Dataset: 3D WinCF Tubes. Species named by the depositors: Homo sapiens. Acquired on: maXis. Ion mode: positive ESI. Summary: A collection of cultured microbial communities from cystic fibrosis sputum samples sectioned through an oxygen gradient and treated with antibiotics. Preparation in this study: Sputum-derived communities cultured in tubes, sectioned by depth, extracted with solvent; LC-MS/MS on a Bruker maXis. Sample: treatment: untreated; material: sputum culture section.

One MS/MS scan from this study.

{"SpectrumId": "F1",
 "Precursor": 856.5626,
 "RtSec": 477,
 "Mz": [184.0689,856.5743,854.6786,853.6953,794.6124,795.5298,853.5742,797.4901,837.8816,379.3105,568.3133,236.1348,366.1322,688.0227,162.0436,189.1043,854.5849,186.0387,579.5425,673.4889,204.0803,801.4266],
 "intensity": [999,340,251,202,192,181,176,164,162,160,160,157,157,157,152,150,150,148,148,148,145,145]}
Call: Ion formula probably C44H84NNaO11P+. This ion alone may not settle the call. Confidence 0.70.
Peak formulas, by exact mass: 186.0387 = C7H8NO5+; 204.0803 = C15H10N+; 579.5425 = C39H72NaO+; 797.4901 = C41H75NaO11P+ (loss of C3H9N); 856.5743 = C44H84NNaO11P+ precursor
